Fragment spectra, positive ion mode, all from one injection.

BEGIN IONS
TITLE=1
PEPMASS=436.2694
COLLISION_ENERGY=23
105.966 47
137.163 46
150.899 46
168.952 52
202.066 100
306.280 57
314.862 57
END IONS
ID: Best ion formula, uncertain: C24H38NO6+. Observed at 332 s.

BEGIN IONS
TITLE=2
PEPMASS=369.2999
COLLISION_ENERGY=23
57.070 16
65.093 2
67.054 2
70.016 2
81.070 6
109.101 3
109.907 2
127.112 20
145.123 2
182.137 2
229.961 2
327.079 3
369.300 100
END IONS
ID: Best ion formula, uncertain: C22H41O4+. Observed at 332 s.
Peak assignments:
- 57.070 C4H9+
- 67.054 C5H7+
- 81.070 C6H9+
- 109.101 C8H13+
- 127.112 C8H15O+
- 145.123 C8H17O2+
- 369.300 C22H41O4+ (precursor)

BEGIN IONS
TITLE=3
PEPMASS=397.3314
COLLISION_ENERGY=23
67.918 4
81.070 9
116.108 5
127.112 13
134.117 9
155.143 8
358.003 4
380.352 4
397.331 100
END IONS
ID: Best ion formula, uncertain: C24H45O4+. The spectrum may be mixed. Observed at 332 s.
Peak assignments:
- 81.070 C6H9+
- 127.112 C8H15O+
- 155.143 C10H19O+
- 397.331 C24H45O4+ (precursor)

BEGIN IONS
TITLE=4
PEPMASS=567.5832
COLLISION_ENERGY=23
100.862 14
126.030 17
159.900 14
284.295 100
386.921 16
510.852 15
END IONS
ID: Best ion formula, uncertain: C36H75N2O2+. This scan alone may not settle the call. Observed at 333 s.
Peak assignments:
- 284.295 C18H38NO+

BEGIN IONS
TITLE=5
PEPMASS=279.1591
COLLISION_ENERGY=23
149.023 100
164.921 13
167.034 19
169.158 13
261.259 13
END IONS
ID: Likely formula C16H22O4 ([M+H]+, ion C16H23O4+). Observed at 333 s.
Structure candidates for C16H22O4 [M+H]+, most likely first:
- 0.30 Diisobutyl phthalate, CC(C)COC(=O)c1ccccc1C(=O)OCC(C)C
- 0.04 Octyl hydrogen phthalate, CCCCCCCCOC(=O)c1ccccc1C(=O)O
- 0.03 Dibutyl phthalate, CCCCOC(=O)c1ccccc1C(=O)OCCCC
- 0.63 not listed
Peak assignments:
- 149.023 C8H5O3+
- 167.034 C8H7O4+

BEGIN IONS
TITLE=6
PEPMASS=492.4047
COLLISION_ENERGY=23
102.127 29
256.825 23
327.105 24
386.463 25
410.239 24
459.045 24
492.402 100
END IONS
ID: Best ion formula, uncertain: C30H54NO4+. This scan alone may not settle the call. Observed at 333 s.

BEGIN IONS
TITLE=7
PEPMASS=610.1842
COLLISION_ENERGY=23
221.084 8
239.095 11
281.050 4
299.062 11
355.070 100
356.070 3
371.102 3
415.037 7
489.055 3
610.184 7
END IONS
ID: Likely siloxane background ion. Observed at 333 s.

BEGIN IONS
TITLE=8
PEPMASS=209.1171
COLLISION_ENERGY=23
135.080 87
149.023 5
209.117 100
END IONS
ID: Likely formula C12H16O3 ([M+H]+, ion C12H17O3+). Observed at 334 s.
Peak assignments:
- 135.080 C9H11O+ (C3H6O2 lost)
- 209.117 C12H17O3+ (precursor)

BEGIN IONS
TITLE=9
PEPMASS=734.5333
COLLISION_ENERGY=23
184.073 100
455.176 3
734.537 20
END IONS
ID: Likely the lipid PS O-33:1 (C39H76NO9P, [M+H]+). The spectrum may be mixed. Observed at 334 s.
Peak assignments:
- 184.073 C5H15NO4P+
- 734.537 C39H77NO9P+ (precursor)

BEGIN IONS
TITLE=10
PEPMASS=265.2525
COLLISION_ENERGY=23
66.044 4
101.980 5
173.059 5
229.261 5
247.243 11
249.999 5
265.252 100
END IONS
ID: Best ion formula, uncertain: C18H33O+. Observed at 335 s.

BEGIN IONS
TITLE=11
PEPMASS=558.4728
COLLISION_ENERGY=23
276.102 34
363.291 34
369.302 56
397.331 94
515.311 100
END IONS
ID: Best ion formula, uncertain: C32H64NO6+. Observed at 336 s.

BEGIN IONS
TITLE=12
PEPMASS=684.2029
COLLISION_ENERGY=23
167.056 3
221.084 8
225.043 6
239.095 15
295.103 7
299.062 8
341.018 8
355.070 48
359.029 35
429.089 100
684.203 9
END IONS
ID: Likely siloxane background ion. Observed at 336 s.

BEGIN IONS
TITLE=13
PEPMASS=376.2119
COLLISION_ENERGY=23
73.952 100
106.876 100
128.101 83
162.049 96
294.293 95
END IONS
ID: Best ion formula, uncertain: C21H30NO5+. Another ion of the same compound would help confirm this. Much of the strong signal is not assigned to this ion. Observed at 337 s.

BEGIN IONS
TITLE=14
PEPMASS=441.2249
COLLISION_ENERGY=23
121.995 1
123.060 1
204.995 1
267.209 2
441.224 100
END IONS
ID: Best ion formula, uncertain: C24H34NaO6+. This scan alone may not settle the call. Observed at 337 s.

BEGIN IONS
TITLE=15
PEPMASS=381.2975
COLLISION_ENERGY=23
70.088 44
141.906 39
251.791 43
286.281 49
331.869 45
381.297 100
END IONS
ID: Best ion formula, uncertain: C21H42NaO4+. Another ion of the same compound would help confirm this. Much of the strong signal is not assigned to this ion. Observed at 337 s.

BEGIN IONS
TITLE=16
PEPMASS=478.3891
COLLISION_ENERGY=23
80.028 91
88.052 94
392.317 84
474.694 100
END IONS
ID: Best ion formula, uncertain: C29H52NO4+. Observed at 339 s.

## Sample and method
Source: Homo sapiens
Mass spectrometer: Thermo Orbitrap Exploris 240
Study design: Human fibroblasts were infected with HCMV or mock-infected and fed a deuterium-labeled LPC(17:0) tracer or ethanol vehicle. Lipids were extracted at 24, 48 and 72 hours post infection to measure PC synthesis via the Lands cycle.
This injection: treatment: mock infection; time: 48 hours post infection; material: cultured fibroblast cells; strain: HFF-hTERT fibroblasts
Study: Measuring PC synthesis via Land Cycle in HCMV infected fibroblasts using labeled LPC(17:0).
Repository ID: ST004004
